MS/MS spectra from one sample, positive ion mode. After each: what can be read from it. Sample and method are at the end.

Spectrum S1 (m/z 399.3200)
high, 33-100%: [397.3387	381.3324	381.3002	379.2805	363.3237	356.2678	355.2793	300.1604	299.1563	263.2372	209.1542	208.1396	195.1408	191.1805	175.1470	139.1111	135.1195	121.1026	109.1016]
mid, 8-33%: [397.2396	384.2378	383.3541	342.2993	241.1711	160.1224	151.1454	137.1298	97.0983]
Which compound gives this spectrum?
Low-mass fragments fit 109.1016 C8H13+. Retention time: 427 s.

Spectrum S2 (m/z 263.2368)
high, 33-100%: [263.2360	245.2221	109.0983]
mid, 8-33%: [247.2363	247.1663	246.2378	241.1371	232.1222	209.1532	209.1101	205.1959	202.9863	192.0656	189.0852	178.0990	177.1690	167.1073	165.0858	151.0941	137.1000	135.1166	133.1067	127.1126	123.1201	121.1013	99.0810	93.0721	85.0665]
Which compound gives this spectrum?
Best ion formula, uncertain: C18H31O+. Some main peaks are unassigned, so the spectrum may be mixed. Retention time: 428 s.

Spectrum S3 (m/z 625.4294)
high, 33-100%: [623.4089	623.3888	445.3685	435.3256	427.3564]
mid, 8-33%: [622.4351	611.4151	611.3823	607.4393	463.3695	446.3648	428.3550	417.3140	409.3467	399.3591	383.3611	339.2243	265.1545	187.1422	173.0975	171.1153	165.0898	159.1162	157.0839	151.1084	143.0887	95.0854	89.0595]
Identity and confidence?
Low-mass fragments fit 159.1162 C12H15+, 95.0854 C7H11+, 89.0595 C4H9O2+. Commonly read as 89.0595 (polyethylene glycol unit), though other structures fit. Retention time: 432 s.

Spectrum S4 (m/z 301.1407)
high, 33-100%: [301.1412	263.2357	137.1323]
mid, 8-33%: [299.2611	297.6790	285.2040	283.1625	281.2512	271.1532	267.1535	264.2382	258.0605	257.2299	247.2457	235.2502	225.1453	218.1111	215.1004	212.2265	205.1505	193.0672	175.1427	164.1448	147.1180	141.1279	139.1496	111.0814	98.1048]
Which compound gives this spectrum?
Best ion formula, uncertain: C16H22NaO4+. This scan alone may not settle the call. Some main peaks are unassigned, so the spectrum may be mixed. Retention time: 432 s.

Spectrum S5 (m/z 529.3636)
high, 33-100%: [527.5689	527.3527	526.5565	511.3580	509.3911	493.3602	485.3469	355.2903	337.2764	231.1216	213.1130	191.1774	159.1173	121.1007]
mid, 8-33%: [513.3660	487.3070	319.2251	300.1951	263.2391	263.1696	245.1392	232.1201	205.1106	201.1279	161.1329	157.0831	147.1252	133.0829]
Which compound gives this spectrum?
Low-mass fragments fit 161.1329 C12H17+, 159.1173 C12H15+, 121.1007 C9H13+. Retention time: 434 s.

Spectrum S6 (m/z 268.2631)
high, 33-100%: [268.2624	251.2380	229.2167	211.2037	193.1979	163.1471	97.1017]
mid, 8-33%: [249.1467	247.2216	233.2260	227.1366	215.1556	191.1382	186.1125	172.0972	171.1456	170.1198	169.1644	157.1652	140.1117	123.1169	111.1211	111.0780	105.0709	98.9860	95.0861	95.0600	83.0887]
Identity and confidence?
Best ion formula, uncertain: C17H34NO+. Some main peaks are unassigned, so the spectrum may be mixed. Retention time: 435 s.

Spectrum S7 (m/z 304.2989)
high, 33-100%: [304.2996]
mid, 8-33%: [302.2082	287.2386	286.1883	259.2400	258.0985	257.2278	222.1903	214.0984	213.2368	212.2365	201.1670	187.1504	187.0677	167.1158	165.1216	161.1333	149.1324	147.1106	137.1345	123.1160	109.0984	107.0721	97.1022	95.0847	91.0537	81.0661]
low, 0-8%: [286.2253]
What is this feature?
Composition C21H38N+; not identified further. This scan alone may not settle the call. Retention time: 435 s.

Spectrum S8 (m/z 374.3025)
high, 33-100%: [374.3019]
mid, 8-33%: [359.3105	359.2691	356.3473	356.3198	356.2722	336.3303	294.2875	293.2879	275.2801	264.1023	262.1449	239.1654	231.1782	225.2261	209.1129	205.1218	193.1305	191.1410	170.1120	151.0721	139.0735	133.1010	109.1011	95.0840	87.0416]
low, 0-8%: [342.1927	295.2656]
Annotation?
Composition C22H41NNaO2+; not identified further. This ion alone may not settle the call. Retention time: 439 s.

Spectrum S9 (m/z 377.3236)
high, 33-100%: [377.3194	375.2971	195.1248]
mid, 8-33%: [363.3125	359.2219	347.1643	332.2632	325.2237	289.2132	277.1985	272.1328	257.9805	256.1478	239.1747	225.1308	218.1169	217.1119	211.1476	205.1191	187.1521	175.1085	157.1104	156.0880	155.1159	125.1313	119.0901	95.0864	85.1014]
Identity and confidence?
Best ion formula, uncertain: C28H41+. This scan alone may not settle the call. Some main peaks are unassigned, so the spectrum may be mixed. Retention time: 442 s.

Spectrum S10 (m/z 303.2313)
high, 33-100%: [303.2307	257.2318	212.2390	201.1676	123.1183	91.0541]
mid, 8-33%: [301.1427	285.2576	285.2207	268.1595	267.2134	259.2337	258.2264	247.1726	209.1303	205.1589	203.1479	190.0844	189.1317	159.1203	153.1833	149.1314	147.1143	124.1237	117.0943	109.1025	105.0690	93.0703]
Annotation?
Best ion formula, uncertain: C20H31O2+. Some main peaks are unassigned, so the spectrum may be mixed. Retention time: 443 s.

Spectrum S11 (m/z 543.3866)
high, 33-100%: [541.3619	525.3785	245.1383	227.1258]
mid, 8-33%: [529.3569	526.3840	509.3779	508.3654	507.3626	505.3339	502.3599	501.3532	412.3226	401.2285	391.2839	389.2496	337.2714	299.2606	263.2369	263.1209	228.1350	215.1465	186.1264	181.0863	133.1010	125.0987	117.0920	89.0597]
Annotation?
Neutral losses: 2 H2O to 507.3626. Low-mass fragments fit 133.1010 C10H13+, 117.0920 C6H13O2+, 89.0597 C4H9O2+. Commonly read as 89.0597 (polyethylene glycol unit), though other structures fit. Retention time: 444 s.

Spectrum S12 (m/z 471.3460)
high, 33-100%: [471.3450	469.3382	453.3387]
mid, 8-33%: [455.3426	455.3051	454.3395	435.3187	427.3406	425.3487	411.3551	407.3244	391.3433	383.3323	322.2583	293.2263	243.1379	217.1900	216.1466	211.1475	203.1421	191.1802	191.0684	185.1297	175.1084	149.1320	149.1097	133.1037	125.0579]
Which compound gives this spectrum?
Composition C30H47O4+; not identified further. Retention time: 447 s.

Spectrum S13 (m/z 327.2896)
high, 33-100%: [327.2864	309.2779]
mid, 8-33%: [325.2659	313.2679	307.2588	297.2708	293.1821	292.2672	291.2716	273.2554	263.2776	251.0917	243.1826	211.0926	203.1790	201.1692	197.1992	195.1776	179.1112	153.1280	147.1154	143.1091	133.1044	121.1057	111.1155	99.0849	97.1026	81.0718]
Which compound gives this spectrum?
Composition C20H39O3+; not identified further. Retention time: 447 s.

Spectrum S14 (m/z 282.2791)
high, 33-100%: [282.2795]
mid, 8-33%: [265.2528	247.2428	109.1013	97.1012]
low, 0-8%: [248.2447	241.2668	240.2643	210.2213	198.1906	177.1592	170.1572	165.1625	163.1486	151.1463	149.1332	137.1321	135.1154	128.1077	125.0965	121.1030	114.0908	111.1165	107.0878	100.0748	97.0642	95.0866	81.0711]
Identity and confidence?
A weak lead: FA 18:1 amide, C18H35NO, [M+H]+. (p = 0.51). Retention time: 449 s.
Fragment ions: 97.0642 = C6H9O+; 97.1012 = C7H13+; 100.0748 = C5H10NO+; 109.1013 = C8H13+; 111.1165 = C8H15+; 114.0908 = C6H12NO+; 125.0965 = C8H13O+; 128.1077 = C7H14NO+; 137.1321 = C10H17+; 149.1332 = C11H17+; 210.2213 = C14H28N+ (loss of C4H8O); 247.2428 = C18H31+ (loss of H2O + NH3); 265.2528 = C18H33O+ (loss of NH3); 282.2795 = precursor

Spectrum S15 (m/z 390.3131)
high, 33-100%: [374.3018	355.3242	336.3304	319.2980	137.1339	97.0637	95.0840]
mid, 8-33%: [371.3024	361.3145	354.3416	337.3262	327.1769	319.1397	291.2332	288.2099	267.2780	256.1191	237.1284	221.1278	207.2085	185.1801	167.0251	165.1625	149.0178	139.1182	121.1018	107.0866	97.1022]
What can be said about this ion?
Low-mass fragments fit 121.1018 C9H13+, 107.0866 C8H11+, 97.1022 C7H13+. Retention time: 449 s.

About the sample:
Listed for the study as a whole: Homo sapiens, environmental samples
Instrument: maXis
Preparation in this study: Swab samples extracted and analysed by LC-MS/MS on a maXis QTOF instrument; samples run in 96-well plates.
Run details: material: house wall surface
Data set: Amazon skin and environmental samples
Repository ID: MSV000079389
